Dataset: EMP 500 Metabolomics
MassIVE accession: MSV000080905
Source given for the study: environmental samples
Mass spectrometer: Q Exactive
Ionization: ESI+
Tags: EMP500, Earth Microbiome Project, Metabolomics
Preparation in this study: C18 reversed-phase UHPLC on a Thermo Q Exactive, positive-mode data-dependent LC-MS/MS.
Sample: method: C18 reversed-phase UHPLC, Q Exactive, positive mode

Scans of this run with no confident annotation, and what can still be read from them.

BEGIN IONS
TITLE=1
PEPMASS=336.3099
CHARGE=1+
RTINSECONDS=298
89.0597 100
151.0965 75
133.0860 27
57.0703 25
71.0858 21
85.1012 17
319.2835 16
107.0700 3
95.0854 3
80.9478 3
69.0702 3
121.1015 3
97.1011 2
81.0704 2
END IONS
[M+NH4]+ of C18H38O4; probably Triethylene Glycol Monododecyl Ether, CCCCCCCCCCCCOCCOCCOCCO or a near isomer. Class: Organooxygen compounds.
Structure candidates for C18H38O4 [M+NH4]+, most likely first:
79% Triethylene Glycol Monododecyl Ether, CCCCCCCCCCCCOCCOCCOCCO
3% 2-[2-[2-(10-methylundecoxy)ethoxy]ethoxy]ethanol, CC(C)CCCCCCCCCOCCOCCOCCO
18% none of these

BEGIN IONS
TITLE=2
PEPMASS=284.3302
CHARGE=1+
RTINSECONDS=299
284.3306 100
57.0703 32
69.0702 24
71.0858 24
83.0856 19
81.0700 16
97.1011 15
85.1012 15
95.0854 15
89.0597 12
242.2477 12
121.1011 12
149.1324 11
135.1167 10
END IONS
Best ion formula, uncertain: C19H42N+. A better scan would help confirm this.

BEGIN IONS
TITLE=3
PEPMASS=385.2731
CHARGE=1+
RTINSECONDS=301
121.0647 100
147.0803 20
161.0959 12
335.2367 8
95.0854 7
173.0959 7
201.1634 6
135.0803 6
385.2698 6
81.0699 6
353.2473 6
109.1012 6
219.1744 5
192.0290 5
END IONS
[M+H]+ of C25H36O3; best candidate, uncertain: methyl-3-oxochola-1,4-dien-24-oate, COC(=O)CCC(C)C1CCC2C3CCC4=CC(=O)C=CC4(C)C3CCC12C.
Structure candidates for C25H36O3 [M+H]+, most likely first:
58% methyl-3-oxochola-1,4-dien-24-oate, COC(=O)CCC(C)C1CCC2C3CCC4=CC(=O)C=CC4(C)C3CCC12C
42% none of these

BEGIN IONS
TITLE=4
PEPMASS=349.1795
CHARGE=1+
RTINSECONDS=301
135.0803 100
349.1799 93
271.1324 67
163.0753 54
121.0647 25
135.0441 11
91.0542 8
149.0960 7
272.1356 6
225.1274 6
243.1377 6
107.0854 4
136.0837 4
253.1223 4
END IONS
Ion C23H25O3+, likely [M+H]+ of C23H24O3; structure open.

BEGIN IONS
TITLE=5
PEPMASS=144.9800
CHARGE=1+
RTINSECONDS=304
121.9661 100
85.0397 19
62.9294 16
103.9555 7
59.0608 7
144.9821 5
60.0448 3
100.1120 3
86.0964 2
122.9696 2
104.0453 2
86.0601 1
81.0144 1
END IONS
Reads as inorganic or metal-containing ion. A better scan would help confirm this.

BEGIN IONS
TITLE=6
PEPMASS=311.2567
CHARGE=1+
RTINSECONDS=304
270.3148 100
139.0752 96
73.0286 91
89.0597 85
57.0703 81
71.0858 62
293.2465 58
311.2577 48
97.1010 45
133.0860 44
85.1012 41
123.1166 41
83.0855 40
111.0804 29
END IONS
Best ion formula, uncertain: C19H35O3+. A better scan would help confirm this.

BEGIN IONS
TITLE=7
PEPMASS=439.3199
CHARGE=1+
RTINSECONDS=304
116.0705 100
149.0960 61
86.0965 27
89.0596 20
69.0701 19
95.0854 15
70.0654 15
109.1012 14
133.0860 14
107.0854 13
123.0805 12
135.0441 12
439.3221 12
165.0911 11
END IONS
Low-mass fragments fit 133.0860 C6H13O3+, 116.0705 C5H10NO2+, 109.1012 C8H13+, 95.0854 C7H11+, 89.0596 C4H9O2+, 86.0965 C5H12N+, 70.0654 C4H8N+, 69.0701 C5H9+. Commonly read as 89.0596 (polyethylene glycol unit), 86.0965 (leucine or isoleucine immonium), 70.0654 (proline immonium), though other structures fit.

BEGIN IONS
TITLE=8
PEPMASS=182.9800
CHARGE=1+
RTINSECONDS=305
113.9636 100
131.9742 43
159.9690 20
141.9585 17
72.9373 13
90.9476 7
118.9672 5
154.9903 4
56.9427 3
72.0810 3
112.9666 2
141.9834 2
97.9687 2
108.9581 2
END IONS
Reads as inorganic or metal-containing ion.

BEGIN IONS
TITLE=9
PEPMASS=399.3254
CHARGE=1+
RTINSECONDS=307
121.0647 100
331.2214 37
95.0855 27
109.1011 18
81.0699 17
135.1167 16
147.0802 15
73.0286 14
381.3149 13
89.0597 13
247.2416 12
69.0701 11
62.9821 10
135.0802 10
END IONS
[M+H]+ of C27H42O2; a weak lead is CC(C)CCCC(C)(O)C1CCC2C3CCC4=CC(=O)C=CC4(C)C3CCC21C or something close to it. Class: Steroids and steroid derivatives.
Structure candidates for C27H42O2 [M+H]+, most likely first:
18% CC(C)CCCC(C)(O)C1CCC2C3CCC4=CC(=O)C=CC4(C)C3CCC21C
6% 25-hydroxycholest-1,4-dien-3-one, CC(CCCC(C)(C)O)C1CCC2C3CCC4=CC(=O)C=CC4(C)C3CCC12C
76% none of these

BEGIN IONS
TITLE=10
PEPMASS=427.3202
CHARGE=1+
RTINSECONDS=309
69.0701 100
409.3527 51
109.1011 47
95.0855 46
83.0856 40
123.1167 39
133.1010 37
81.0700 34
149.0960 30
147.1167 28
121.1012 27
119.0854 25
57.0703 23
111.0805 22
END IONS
Low-mass fragments fit 147.1167 C11H15+, 133.1010 C10H13+, 123.1167 C9H15+, 109.1011 C8H13+, 95.0855 C7H11+, 83.0856 C6H11+, 81.0700 C6H9+, 69.0701 C5H9+.

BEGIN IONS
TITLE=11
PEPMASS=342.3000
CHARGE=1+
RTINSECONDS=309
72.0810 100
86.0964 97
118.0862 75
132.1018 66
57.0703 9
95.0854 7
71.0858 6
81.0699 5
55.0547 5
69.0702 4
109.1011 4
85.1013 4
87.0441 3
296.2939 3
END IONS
[M+H]+ of C20H39NO3; probably Leu-C14:0, CCCCCCCCCCCCCC(=O)NC(CC(C)C)C(=O)O or a near isomer. Class: Carboxylic acids and derivatives.

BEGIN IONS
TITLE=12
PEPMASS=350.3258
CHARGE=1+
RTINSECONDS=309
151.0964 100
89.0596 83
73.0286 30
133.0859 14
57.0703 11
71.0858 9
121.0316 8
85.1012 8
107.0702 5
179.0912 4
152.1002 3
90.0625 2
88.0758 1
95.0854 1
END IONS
[M+NH4]+ of C19H40O4; a weak lead is 2-[2-(2-tridecoxyethoxy)ethoxy]ethanol, CCCCCCCCCCCCCOCCOCCOCCO or something close to it. Class: Organooxygen compounds.
Structure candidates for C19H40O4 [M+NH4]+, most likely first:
64% 2-[2-(2-tridecoxyethoxy)ethoxy]ethanol, CCCCCCCCCCCCCOCCOCCOCCO
3% 2-[2-[2-(11-methyldodecoxy)ethoxy]ethoxy]ethanol, CC(C)CCCCCCCCCCOCCOCCOCCO
33% none of these

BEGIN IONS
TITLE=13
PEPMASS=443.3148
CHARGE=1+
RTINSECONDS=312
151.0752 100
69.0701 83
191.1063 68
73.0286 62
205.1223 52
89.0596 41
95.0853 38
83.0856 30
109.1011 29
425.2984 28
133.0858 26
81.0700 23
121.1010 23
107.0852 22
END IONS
Best ion formula, uncertain: C28H43O4+.
Structure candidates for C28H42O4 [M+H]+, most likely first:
19% CC(=CCCC(C)=CCCC1(C)CCc2cc(O)c(C)c(C)c2O1)CCC=C(CO)CO
17% COc1cc(C)c2c(c1)CCC(C)(CCC=C(C)CCC=C(C)CCCC(C)C(=O)O)O2
13% CC(=CCCC1(C)CCc2c(C)c(O)cc(C)c2O1)CCC=C(C)CCCC(C)C(=O)O
51% none of these

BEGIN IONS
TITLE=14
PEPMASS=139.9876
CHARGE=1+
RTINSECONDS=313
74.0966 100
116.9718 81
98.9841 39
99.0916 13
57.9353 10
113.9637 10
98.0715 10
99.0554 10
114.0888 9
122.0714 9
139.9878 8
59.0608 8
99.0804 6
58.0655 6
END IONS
Reads as inorganic or metal-containing ion. A better scan would help confirm this.

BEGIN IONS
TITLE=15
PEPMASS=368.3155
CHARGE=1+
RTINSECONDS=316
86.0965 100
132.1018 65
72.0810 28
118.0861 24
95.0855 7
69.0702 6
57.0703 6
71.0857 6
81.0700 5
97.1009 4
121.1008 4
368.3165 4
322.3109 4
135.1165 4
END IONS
Tentatively the lipid FA 16:1 amide of leucine (C22H41NO3, [M+H]+).
